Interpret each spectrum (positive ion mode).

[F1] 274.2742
Trace at m/z 85.0994	99.0797 [C6H11O+]	102.0896	103.0988	104.0659	106.0874 [C4H12NO2+]	133.0908	151.1147	158.0017	166.0039	203.1404	212.2391 [C14H30N+ (loss of C2H6O2)]	213.2529	216.0149	231.2576	258.2665	272.2631.
Minor at m/z 88.0764 [C4H10NO+]	230.2464 [C14H32NO+ (loss of C2H4O)]	257.2623.
Major at m/z 256.2634 [C16H34NO+ (loss of H2O)].
Dominant at m/z 274.2746 [C16H36NO2+ (precursor)].
Which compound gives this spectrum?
Best ion formula, uncertain: C16H36NO2+. Confidence 0.88. Retention 5.2 min.
Chance of each structure: Palmitic acid, CCCCCCCCCCCCCCCC(=O)O as [M+NH4]+, p=25%; Lauryldiethanolamine, CCCCCCCCCCCCN(CCO)CCO as [M+H]+, p=15%; none of these, p=60%

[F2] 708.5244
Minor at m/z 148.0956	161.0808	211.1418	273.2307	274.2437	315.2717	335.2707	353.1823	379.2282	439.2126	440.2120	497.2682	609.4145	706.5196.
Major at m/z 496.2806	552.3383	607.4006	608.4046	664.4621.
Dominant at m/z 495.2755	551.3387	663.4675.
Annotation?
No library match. No confident formula. Neutral losses: C2H7N to 663.4675. Fragments with one fitting formula: 148.0956 C6H14NO3+. Retention 11.0 min.

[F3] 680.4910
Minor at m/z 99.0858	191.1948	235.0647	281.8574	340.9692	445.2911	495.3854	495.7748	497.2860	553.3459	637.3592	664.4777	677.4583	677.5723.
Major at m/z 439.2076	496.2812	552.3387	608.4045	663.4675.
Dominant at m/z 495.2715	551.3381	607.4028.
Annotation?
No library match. Ranked ion formulas (unconfirmed): C42H66NO6+, score 0.34. Neutral losses: NH3 to 663.4675. Retention 11.0 min.

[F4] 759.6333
Minor at m/z 86.0945	104.1024	125.0010 [C2H6O4P+]	139.0358	175.0996	185.0846	223.1461	226.9544	232.8434	268.9443	365.1053	373.8897	432.7579	473.8946	510.1281	635.4208	637.0604	640.3408	667.1910	676.9409	690.7316.
Dominant at m/z 184.0748.
What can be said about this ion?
Tentatively the lipid SM 38:1;O2 (C43H87N2O6P, [M+H]+). Confidence 0.58. Retention 7.6 min.

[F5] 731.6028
Minor at m/z 86.1001	170.9632	183.1767	183.2225	224.9315	229.0886	242.8529	261.1070	264.9692	269.8647	302.8569	307.2906	344.8645	392.9062	413.0846	415.2529	418.1827	466.7819	478.2366	599.7148	654.5237 [C38H73NO5P+ (loss of C3H11NO)].
Dominant at m/z 184.0751.
Identity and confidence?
Best ion formula, uncertain: C41H84N2O6P+. Confidence 0.73. Retention 8.2 min.

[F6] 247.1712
Minor at m/z 83.0614	101.0589 [C5H9O2+]	106.0852	107.0620	111.0832	125.0919	133.1049	136.0427	144.1017	145.0654 [C10H9O+]	146.0895	151.1323	165.1119	166.9921	188.1093	189.1153	208.1797.
Major at m/z 148.0900.
Dominant at m/z 124.0887.
Which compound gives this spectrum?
Best ion formula, uncertain: C16H23O2+. Confidence 0.73. Retention 9.8 min.

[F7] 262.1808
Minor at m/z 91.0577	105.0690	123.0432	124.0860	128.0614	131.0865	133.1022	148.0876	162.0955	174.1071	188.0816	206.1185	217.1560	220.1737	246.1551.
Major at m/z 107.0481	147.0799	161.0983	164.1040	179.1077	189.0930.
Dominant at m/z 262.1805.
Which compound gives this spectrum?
Ion C16H24NO2+, likely [M+H]+ of C16H23NO2; structure open. Retention 14.0 min.

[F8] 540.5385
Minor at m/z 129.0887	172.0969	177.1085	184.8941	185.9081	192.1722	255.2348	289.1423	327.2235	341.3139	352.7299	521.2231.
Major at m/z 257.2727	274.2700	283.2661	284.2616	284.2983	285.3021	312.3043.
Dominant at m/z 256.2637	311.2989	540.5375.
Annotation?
Best ion formula, uncertain: C34H70NO3+. A better scan would help confirm this. Much of the strong signal is not assigned to this ion. Retention 9.3 min.

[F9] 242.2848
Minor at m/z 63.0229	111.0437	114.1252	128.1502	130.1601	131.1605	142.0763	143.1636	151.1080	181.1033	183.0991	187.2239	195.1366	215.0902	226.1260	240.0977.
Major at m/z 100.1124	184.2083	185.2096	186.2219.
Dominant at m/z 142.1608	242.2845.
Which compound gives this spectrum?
The ion is C16H36N+. Retention 14.0 min.

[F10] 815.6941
Minor at m/z 53.9418	174.9997	184.1059	269.2280 [C20H29+]	284.9438	315.1630	371.2193	387.0180	387.0486	484.2364	527.7881	565.8524	595.8306	597.7245	626.1149	664.6979 [C44H90NO2+]	666.8265	713.0021	718.7781	723.1976	733.1641.
Dominant at m/z 184.0738 [C5H15NO4P+].
Best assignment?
Tentatively the lipid SM 42:1;O2 (C47H95N2O6P, [M+H]+). Confidence 0.58. Retention 7.6 min.

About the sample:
Mass spectrometer: maXis
Method: RPLC positive mode, maXis impact HD
Run type: blank
Data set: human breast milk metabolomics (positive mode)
